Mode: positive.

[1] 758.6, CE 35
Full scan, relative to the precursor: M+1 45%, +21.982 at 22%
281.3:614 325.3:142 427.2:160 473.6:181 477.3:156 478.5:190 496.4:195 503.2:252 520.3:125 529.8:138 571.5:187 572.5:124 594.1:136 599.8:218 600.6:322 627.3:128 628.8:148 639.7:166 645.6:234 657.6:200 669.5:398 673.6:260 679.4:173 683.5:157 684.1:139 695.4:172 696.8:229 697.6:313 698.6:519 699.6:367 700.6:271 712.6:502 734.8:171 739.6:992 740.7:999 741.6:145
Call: Ion formula probably C42H81NO8P+. The call may need more than this one scan. Observed at 3269 s.

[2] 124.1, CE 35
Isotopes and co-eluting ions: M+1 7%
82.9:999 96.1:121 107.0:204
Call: Ion formula probably C6H10N3+. The call may need more than this one scan. Observed at 3270 s.

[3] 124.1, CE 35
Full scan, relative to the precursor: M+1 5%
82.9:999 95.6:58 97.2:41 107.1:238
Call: Ion formula probably C6H10N3+. The call may need more than this one scan. Observed at 3272 s.

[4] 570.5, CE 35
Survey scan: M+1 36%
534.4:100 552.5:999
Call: Ion formula probably C34H68NO5+. The call may need more than this one scan. Observed at 3272 s.

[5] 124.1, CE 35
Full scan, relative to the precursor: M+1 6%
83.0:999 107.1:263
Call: Ion formula probably C6H10N3+. The call may need more than this one scan. Observed at 3274 s.

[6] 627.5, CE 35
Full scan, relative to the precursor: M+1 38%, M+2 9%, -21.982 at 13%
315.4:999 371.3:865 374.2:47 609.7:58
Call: Ion formula probably C39H63O6+. The call may need more than this one scan. Observed at 3277 s.

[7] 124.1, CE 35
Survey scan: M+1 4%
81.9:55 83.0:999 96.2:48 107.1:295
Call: Ion formula probably C6H10N3+. The call may need more than this one scan. Observed at 3279 s.

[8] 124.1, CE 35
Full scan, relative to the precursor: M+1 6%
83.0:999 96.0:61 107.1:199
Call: Ion formula probably C6H10N3+. The call may need more than this one scan. Observed at 3282 s.

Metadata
Listed for the study as a whole: Medicago truncatula, blank sample
Instrument: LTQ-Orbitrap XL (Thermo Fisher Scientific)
Sample: treatment: 13C-labeled; organism: Medicago truncatula; cultivar: Jemalong A17; tissue: shoot
Dataset: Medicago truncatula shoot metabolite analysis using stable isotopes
